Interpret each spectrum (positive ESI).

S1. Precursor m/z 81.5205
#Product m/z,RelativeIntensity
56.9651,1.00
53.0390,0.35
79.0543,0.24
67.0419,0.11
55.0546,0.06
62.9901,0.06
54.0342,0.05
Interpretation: Unassigned. Observed at 6.6 min.

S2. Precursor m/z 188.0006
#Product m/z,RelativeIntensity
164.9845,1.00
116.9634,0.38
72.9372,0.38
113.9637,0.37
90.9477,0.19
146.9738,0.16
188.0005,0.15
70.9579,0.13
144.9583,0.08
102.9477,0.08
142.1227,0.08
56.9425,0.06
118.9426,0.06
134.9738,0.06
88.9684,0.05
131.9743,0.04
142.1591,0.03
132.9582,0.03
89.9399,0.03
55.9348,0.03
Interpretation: Likely inorganic or metal-containing ion. Confidence 0.80. Observed at 6.5 min.

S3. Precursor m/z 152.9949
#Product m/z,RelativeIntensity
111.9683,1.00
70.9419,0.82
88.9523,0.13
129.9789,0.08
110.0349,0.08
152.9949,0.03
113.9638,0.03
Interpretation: Likely inorganic or metal-containing ion. This scan alone may not settle the call. Confidence 0.78. Observed at 6.4 min.

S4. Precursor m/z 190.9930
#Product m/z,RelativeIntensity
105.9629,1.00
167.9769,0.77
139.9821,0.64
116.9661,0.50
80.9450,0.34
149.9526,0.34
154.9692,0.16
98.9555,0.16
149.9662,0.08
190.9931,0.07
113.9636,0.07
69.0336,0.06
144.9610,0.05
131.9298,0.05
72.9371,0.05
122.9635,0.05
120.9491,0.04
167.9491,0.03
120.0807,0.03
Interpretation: Likely inorganic or metal-containing ion. Confidence 0.80. Observed at 6.4 min.

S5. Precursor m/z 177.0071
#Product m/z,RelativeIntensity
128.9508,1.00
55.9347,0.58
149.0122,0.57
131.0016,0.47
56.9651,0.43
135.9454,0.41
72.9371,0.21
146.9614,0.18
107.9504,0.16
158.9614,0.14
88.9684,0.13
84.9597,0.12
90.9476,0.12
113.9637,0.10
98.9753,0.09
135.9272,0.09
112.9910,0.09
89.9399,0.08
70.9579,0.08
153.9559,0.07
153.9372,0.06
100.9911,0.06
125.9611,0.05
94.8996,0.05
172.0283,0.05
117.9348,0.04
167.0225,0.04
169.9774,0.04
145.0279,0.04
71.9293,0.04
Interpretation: Likely inorganic or metal-containing ion. Confidence 0.80. Observed at 6.6 min.

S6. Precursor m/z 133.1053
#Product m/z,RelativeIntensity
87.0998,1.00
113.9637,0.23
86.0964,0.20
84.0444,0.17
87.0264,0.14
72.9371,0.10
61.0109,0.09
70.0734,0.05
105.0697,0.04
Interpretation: Precursor loses CH2O2 to 87.0998. Observed at 6.5 min.

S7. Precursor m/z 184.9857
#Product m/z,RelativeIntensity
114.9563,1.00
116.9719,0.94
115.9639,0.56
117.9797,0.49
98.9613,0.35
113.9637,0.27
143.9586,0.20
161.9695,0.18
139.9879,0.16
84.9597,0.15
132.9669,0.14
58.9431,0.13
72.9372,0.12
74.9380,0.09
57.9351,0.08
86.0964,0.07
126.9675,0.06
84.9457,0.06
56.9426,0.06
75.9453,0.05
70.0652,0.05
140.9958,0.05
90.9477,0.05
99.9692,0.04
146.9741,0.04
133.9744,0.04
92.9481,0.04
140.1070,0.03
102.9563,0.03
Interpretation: Likely inorganic or metal-containing ion. Confidence 0.80. Observed at 6.5 min.

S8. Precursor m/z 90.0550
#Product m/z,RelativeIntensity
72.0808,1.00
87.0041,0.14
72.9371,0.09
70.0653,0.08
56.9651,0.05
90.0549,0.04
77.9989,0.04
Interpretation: The ion is C3H8NO2+. Some main peaks are unassigned, so the spectrum may be mixed. Observed at 6.5 min.

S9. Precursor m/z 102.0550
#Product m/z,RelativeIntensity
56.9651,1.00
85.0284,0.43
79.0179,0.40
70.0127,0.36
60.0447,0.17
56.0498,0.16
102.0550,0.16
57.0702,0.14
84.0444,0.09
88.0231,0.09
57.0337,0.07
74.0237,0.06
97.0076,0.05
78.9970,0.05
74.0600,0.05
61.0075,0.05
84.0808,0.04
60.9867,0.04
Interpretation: Best ion formula, uncertain: C4H8NO2+. Possibly formed in the source. Some main peaks are unassigned, so the spectrum may be mixed. Observed at 6.5 min.

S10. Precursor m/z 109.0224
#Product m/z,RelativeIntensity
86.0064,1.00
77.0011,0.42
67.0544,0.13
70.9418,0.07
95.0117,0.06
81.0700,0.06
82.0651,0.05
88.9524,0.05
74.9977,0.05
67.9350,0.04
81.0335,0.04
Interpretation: No confident match or formula. Observed at 6.6 min.

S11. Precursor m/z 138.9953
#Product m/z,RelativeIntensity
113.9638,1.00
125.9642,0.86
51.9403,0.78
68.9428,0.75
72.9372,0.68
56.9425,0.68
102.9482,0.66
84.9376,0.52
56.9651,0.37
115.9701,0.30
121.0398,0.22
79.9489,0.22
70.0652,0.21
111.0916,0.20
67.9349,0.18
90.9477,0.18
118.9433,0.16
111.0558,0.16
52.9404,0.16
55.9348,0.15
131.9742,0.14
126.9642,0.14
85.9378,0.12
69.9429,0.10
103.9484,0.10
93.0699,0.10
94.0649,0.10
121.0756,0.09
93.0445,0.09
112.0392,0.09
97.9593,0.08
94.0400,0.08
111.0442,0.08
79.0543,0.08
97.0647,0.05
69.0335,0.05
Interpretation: Likely inorganic or metal-containing ion. Confidence 0.80. Observed at 6.5 min.

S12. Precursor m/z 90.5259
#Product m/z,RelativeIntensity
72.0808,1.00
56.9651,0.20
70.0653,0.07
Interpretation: No confident match or formula. Observed at 6.5 min.

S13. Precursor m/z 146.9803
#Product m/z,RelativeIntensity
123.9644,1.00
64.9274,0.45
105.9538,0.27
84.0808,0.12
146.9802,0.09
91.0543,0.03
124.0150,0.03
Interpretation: Likely inorganic or metal-containing ion. This scan alone may not settle the call. Confidence 0.78. Observed at 6.6 min.

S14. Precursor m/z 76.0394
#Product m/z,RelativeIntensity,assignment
76.0394,1.00,C2H6NO2+ precursor
58.0290,0.28,C2H4NO+ (loss of H2O)
58.0654,0.21,
58.9953,0.04,
56.0498,0.01,
Interpretation: C2H6NO2+; most likely C2H5NO2 as [M+H]+. No structure assigned. Class: Carboxylic acids and derivatives. Confidence 0.99. Observed at 6.5 min.
Candidates for C2H5NO2 [M+H]+, with the chance of each: Glycine, NCC(=O)O 0.39 | 2-hydroxyacetamide, NC(=O)CO 0.03 | other 0.58

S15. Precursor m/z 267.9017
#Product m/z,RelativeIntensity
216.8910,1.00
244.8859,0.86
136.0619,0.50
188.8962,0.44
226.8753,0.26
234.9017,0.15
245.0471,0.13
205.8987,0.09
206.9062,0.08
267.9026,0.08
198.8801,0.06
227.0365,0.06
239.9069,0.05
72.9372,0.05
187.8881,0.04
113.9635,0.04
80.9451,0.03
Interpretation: Likely inorganic or metal-containing ion. Confidence 0.80. Observed at 6.6 min.

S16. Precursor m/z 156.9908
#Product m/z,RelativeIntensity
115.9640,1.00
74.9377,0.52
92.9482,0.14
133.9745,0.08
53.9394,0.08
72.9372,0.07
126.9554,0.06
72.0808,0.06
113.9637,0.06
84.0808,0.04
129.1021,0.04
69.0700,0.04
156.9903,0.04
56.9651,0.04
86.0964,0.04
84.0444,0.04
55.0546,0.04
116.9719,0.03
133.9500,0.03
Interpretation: Likely inorganic or metal-containing ion. Confidence 0.80. Observed at 6.6 min.

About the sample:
Sample origin: Mus musculus
Acquired on: Q Exactive
Time: 12 days post infection
Setting: ileum
Material: small intestine tissue
Health: Chagas disease
Distance from anus: 10 cm
Method: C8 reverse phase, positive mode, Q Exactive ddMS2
Treatment: Trypanosoma cruzi infection
Data set: Mice GIMap Small-Intestine Positive
Repository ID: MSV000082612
